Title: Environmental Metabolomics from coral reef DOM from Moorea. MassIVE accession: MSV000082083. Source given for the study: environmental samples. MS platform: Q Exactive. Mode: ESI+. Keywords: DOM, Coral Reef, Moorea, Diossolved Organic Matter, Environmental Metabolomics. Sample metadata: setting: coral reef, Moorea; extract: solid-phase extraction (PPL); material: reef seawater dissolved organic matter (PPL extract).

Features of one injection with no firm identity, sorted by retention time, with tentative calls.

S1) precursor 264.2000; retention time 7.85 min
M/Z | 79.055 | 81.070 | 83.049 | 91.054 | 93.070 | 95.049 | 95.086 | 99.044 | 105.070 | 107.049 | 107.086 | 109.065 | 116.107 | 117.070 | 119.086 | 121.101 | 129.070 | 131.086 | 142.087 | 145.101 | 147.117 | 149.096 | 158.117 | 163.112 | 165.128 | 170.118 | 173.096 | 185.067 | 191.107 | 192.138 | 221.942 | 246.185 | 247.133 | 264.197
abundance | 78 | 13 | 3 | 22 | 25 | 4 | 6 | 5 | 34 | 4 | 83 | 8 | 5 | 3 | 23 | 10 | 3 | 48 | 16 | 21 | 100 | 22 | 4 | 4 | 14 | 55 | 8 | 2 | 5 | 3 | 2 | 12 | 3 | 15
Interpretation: Low-mass fragments fit 116.107 C6H14NO+. No confident formula. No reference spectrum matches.

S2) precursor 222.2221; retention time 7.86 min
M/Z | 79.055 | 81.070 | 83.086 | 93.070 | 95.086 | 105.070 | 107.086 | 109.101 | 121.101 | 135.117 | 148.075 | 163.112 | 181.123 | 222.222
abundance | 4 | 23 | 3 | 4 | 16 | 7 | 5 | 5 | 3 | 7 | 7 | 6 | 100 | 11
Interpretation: The ion is C15H28N+. Much of the strong signal is not assigned to this ion.

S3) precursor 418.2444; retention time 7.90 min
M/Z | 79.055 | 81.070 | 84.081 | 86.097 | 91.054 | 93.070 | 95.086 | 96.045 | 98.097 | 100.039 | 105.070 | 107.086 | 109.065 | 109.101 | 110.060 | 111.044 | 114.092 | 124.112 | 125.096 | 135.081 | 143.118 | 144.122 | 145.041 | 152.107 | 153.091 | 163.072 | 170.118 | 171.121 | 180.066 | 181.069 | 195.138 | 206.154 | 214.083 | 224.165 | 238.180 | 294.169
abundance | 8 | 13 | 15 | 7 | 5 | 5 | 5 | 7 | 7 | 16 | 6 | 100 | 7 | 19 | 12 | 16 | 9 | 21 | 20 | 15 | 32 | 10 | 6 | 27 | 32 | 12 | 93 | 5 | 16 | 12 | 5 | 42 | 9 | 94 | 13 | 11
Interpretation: Ion formula probably C20H36NO8+. A better scan would help confirm this.
Assigned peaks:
79.055 C6H7+
81.070 C6H9+
84.081 C5H10N+
86.097 C5H12N+
91.054 C7H7+
93.070 C7H9+
95.086 C7H11+
96.045 C5H6NO+
98.097 C6H12N+
100.039 C4H6NO2+
105.070 C8H9+
107.086 C8H11+
109.065 C7H9O+
109.101 C8H13+
110.060 C6H8NO+
111.044 C6H7O2+
114.092 C6H12NO+
124.112 C8H14N+
125.096 C8H13O+
135.081 C9H11O+
152.107 C9H14NO+
153.091 C9H13O2+
170.118 C9H16NO2+
180.066 C9H10NO3+
195.138 C12H19O2+
206.154 C13H20NO+
224.165 C13H22NO2+
238.180 C14H24NO2+

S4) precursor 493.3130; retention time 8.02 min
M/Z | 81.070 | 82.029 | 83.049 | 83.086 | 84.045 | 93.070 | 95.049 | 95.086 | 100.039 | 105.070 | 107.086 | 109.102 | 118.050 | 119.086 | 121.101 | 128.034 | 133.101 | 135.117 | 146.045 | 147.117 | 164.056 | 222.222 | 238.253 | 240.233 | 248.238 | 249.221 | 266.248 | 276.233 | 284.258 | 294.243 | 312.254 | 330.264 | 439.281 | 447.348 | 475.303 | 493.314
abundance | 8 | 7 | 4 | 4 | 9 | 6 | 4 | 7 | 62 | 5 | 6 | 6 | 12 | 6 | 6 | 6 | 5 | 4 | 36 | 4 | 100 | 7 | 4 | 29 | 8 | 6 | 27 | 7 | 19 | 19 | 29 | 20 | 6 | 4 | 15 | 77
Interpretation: Precursor loses H2O to 475.303. Low-mass fragments fit 146.045 C5H8NO4+, 133.101 C10H13+, 128.034 C5H6NO3+, 121.101 C9H13+, 119.086 C9H11+, 118.050 C4H8NO3+, 109.102 C8H13+, 107.086 C8H11+, 100.039 C4H6NO2+, 95.086 C7H11+, 93.070 C7H9+, 84.045 C4H6NO+, 82.029 C4H4NO+, 81.070 C6H9+. No confident formula. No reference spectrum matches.

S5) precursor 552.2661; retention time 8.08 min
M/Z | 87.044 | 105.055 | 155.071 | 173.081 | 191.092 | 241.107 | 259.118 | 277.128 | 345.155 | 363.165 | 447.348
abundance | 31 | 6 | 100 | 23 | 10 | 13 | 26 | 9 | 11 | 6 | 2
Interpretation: Likely CC(O)CC(=O)OC(C)CC(=O)OC(C)CC(=O)OC(C)CC(=O)OC(C)CC(=O)OC(C)CC(=O)O (C24H38O13, [M+NH4]+). Class: Carboxylic acids and derivatives.
Assigned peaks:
87.044 C4H7O2+
105.055 C4H9O3+
155.071 C8H11O3+
173.081 C8H13O4+
191.092 C8H15O5+
241.107 C12H17O5+
259.118 C12H19O6+
277.128 C12H21O7+
345.155 C16H25O8+
363.165 C16H27O9+
Chance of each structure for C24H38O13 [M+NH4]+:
CC(O)CC(=O)OC(C)CC(=O)OC(C)CC(=O)OC(C)CC(=O)OC(C)CC(=O)OC(C)CC(=O)O: 76%
not listed: 24%

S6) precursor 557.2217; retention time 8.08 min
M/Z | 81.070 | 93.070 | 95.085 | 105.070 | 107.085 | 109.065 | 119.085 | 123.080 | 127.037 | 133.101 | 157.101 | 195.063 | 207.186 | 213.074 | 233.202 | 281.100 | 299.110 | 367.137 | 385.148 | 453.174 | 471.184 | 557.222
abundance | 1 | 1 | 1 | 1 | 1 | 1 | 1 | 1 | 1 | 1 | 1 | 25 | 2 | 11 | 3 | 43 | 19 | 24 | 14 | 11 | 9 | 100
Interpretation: Likely CC(O)CC(=O)OC(C)CC(=O)OC(C)CC(=O)OC(C)CC(=O)OC(C)CC(=O)OC(C)CC(=O)O (C24H38O13, [M+Na]+). Class: Carboxylic acids and derivatives.
Assigned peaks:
195.063 C8H12NaO4+
213.074 C8H14NaO5+
281.100 C12H18NaO6+
299.110 C12H20NaO7+
367.137 C16H24NaO8+
385.148 C16H26NaO9+
453.174 C20H30NaO10+
471.184 C20H32NaO11+ (C4H6O2 lost)
557.222 C24H38NaO13+ (precursor)
Chance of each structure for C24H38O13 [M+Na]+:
CC(O)CC(=O)OC(C)CC(=O)OC(C)CC(=O)OC(C)CC(=O)OC(C)CC(=O)OC(C)CC(=O)O: 79%
not listed: 21%

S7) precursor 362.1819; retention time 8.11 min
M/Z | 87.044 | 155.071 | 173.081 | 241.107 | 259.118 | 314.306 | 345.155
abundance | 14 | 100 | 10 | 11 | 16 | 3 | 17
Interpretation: [M+NH4]+ of C16H24O8; best candidate, uncertain: CC1CC(=O)OC(C)CC(=O)OC(C)CC(=O)OC(C)CC(=O)O1.
Assigned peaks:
87.044 C4H7O2+
155.071 C8H11O3+
173.081 C8H13O4+
241.107 C12H17O5+
259.118 C12H19O6+
345.155 C16H25O8+ (NH3 lost)
Chance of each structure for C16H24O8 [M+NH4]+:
CC1CC(=O)OC(C)CC(=O)OC(C)CC(=O)OC(C)CC(=O)O1: 60%
not listed: 40%

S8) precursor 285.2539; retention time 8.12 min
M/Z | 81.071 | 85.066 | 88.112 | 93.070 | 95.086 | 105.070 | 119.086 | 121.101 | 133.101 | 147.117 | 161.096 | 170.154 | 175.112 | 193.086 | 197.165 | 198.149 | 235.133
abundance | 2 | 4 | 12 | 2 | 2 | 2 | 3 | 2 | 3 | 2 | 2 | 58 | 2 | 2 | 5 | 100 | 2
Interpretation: [M+H]+ of C16H32N2O2; best candidate, uncertain: N,N'-dipentylhexanediamide, CCCCCNC(=O)CCCCC(=O)NCCCCC. Class: Fatty Acyls.
Assigned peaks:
88.112 C5H14N+
170.154 C10H20NO+
197.165 C11H21N2O+ (C5H12O lost)
198.149 C11H20NO2+ (C5H13N lost)
Chance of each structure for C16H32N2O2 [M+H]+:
N,N'-dipentylhexanediamide, CCCCCNC(=O)CCCCC(=O)NCCCCC: 57%
N,N'-bis(3-methylbutyl)hexanediamide, CC(C)CCNC(=O)CCCCC(=O)NCCC(C)C: 6%
not listed: 37%

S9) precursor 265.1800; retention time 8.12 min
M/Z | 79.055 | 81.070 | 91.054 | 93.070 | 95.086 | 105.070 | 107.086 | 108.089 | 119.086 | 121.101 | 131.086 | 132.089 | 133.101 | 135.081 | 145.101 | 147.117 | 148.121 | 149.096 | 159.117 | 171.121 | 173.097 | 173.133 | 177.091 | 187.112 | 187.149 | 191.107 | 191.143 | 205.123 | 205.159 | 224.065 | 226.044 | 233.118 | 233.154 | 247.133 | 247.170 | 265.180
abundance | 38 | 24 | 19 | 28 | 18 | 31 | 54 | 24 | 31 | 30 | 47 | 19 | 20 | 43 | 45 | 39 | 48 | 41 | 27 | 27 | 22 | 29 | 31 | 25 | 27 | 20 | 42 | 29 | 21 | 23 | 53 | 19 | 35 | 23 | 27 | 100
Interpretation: Ion formula probably C16H25O3+.
Assigned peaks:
79.055 C6H7+
81.070 C6H9+
91.054 C7H7+
93.070 C7H9+
95.086 C7H11+
105.070 C8H9+
107.086 C8H11+
119.086 C9H11+
121.101 C9H13+
131.086 C10H11+
133.101 C10H13+
135.081 C9H11O+
145.101 C11H13+
147.117 C11H15+
149.096 C10H13O+
159.117 C12H15+
173.133 C13H17+ (C3H8O3 lost)
177.091 C11H13O2+ (C5H12O lost)
187.112 C13H15O+ (C3H10O2 lost)
187.149 C14H19+ (C2H6O3 lost)
191.107 C12H15O2+ (C4H10O lost)
191.143 C13H19O+ (C3H6O2 lost)
205.123 C13H17O2+ (C3H8O lost)
205.159 C14H21O+ (C2H4O2 lost)
233.154 C15H21O2+ (CH4O lost)
247.170 C16H23O2+ (H2O lost)
265.180 C16H25O3+ (precursor)

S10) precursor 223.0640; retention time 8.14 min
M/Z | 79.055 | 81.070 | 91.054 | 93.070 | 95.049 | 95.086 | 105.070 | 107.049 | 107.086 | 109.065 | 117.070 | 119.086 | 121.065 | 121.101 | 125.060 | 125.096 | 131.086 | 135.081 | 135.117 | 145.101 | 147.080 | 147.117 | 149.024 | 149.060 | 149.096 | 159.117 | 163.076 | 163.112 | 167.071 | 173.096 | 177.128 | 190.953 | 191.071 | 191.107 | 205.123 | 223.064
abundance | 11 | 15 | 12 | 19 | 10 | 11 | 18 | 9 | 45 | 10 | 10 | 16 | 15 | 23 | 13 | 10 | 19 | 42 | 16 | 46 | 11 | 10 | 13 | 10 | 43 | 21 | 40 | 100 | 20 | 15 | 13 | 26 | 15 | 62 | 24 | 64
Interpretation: Low-mass fragments fit 147.080 C10H11O+, 135.081 C9H11O+, 131.086 C10H11+, 125.096 C8H13O+, 121.065 C8H9O+, 119.086 C9H11+, 117.070 C9H9+, 109.065 C7H9O+, 107.086 C8H11+, 107.049 C7H7O+, 105.070 C8H9+, 95.086 C7H11+, 95.049 C6H7O+, 93.070 C7H9+, 81.070 C6H9+, 79.055 C6H7+. No confident formula. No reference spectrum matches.

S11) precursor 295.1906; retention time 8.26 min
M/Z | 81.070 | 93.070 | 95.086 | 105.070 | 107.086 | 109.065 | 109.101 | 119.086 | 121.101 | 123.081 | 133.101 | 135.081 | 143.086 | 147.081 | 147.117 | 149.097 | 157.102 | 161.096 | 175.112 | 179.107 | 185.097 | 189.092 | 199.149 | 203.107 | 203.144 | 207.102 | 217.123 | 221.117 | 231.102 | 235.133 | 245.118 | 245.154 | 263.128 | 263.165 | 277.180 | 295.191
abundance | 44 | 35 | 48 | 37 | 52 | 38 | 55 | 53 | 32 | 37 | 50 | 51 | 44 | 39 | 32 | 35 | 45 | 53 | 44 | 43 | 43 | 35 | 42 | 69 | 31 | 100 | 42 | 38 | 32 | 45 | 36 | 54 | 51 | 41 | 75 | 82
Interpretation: Ion C17H27O4+, likely [M+H]+ of C17H26O4; structure open.
Assigned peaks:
81.070 C6H9+
93.070 C7H9+
95.086 C7H11+
105.070 C8H9+
107.086 C8H11+
109.065 C7H9O+
109.101 C8H13+
119.086 C9H11+
121.101 C9H13+
123.081 C8H11O+
133.101 C10H13+
135.081 C9H11O+
143.086 C11H11+
147.081 C10H11O+
147.117 C11H15+
149.097 C10H13O+
157.102 C12H13+
161.096 C11H13O+
175.112 C12H15O+
179.107 C11H15O2+
199.149 C15H19+ (C2H8O4 lost)
203.144 C14H19O+ (C3H8O3 lost)
207.102 C12H15O3+ (C5H12O lost)
217.123 C14H17O2+ (C3H10O2 lost)
221.117 C13H17O3+ (C4H10O lost)
235.133 C14H19O3+ (C3H8O lost)
245.154 C16H21O2+ (CH6O2 lost)
263.165 C16H23O3+ (CH4O lost)
277.180 C17H25O3+ (H2O lost)
295.191 C17H27O4+ (precursor)

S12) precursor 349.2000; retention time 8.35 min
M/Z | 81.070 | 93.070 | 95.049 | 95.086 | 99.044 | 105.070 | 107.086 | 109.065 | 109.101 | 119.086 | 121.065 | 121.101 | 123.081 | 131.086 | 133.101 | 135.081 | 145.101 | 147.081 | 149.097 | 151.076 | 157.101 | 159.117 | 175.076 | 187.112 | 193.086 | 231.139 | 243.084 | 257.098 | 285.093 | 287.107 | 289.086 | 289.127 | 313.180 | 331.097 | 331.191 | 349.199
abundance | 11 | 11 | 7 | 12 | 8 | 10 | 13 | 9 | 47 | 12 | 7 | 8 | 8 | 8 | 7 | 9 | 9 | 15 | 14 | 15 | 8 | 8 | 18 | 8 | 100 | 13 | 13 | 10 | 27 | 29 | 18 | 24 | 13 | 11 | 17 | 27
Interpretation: Ion C20H29O5+, likely [M+H]+ of C20H28O5; structure open.
Assigned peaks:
81.070 C6H9+
93.070 C7H9+
95.049 C6H7O+
95.086 C7H11+
99.044 C5H7O2+
105.070 C8H9+
107.086 C8H11+
109.065 C7H9O+
109.101 C8H13+
119.086 C9H11+
121.065 C8H9O+
121.101 C9H13+
123.081 C8H11O+
131.086 C10H11+
133.101 C10H13+
135.081 C9H11O+
145.101 C11H13+
147.081 C10H11O+
149.097 C10H13O+
151.076 C9H11O2+
157.101 C12H13+
159.117 C12H15+
175.076 C11H11O2+
187.112 C13H15O+
193.086 C11H13O3+
231.139 C15H19O2+
313.180 C20H25O3+ (2 H2O lost)
331.191 C20H27O4+ (H2O lost)
349.199 C20H29O5+ (precursor)

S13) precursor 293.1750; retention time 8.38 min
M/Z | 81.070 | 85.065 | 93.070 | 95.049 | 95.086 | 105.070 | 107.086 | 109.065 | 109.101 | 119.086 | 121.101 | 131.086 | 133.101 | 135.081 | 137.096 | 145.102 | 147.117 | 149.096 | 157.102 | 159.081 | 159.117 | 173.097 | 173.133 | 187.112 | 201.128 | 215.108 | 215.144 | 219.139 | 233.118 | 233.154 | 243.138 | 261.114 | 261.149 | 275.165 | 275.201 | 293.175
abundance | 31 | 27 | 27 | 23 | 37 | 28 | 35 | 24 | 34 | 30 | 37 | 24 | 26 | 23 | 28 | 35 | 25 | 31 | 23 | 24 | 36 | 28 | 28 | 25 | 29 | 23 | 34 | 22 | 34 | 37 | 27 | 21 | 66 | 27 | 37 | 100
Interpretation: The ion is C17H25O4+. A better scan would help confirm this.
Assigned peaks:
81.070 C6H9+
85.065 C5H9O+
93.070 C7H9+
95.049 C6H7O+
95.086 C7H11+
105.070 C8H9+
107.086 C8H11+
109.065 C7H9O+
109.101 C8H13+
119.086 C9H11+
121.101 C9H13+
131.086 C10H11+
133.101 C10H13+
135.081 C9H11O+
137.096 C9H13O+
145.102 C11H13+
147.117 C11H15+
149.096 C10H13O+
157.102 C12H13+
159.081 C11H11O+
159.117 C12H15+
173.097 C12H13O+
173.133 C13H17+
187.112 C13H15O+
201.128 C14H17O+ (C3H8O3 lost)
215.144 C15H19O+ (C2H6O3 lost)
219.139 C14H19O2+ (C3H6O2 lost)
233.118 C14H17O3+ (C3H8O lost)
233.154 C15H21O2+ (C2H4O2 lost)
243.138 C16H19O2+ (CH6O2 lost)
261.149 C16H21O3+ (CH4O lost)
275.165 C17H23O3+ (H2O lost)
293.175 C17H25O4+ (precursor)

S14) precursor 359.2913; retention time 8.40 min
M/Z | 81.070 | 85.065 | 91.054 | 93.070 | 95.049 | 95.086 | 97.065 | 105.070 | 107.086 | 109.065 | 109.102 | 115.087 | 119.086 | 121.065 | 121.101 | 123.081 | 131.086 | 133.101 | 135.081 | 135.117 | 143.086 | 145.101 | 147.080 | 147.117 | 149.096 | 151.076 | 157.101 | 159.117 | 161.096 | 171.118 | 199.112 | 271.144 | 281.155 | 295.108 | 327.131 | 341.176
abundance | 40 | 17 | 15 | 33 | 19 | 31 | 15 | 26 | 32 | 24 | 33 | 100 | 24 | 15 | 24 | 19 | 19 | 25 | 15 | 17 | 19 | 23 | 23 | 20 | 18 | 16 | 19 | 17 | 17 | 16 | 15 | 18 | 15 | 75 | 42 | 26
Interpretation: Ion C19H39N2O4+, likely [M+H]+ of C19H38N2O4; structure open. A better scan would help confirm this.
Assigned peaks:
81.070 C6H9+
85.065 C5H9O+
91.054 C7H7+
93.070 C7H9+
95.049 C6H7O+
95.086 C7H11+
97.065 C6H9O+
105.070 C8H9+
107.086 C8H11+
109.065 C7H9O+
109.102 C8H13+
115.087 C5H11N2O+
119.086 C9H11+
121.065 C8H9O+
121.101 C9H13+
123.081 C8H11O+
131.086 C10H11+
133.101 C10H13+
135.081 C9H11O+
135.117 C10H15+
143.086 C11H11+
145.101 C11H13+
147.080 C10H11O+
147.117 C11H15+
149.096 C10H13O+
151.076 C9H11O2+
157.101 C12H13+
159.117 C12H15+
161.096 C11H13O+
171.118 C13H15+

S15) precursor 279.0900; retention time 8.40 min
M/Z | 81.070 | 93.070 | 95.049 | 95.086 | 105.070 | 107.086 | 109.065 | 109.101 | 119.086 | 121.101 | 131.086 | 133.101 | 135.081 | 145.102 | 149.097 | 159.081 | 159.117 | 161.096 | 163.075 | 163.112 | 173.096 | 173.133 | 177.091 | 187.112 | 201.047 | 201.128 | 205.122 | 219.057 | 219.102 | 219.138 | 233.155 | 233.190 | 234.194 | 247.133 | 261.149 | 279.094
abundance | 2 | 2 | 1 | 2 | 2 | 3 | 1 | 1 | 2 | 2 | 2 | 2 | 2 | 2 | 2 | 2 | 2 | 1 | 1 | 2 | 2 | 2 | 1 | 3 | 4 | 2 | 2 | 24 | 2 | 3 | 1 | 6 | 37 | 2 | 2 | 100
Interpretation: Low-mass fragments fit 163.112 C11H15O+, 159.117 C12H15+, 145.102 C11H13+, 135.081 C9H11O+, 131.086 C10H11+, 119.086 C9H11+, 107.086 C8H11+, 95.086 C7H11+, 81.070 C6H9+. No confident formula. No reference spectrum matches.

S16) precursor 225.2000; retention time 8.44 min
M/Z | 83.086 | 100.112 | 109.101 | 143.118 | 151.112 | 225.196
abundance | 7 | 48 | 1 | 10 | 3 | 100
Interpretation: No confident formula. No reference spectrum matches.
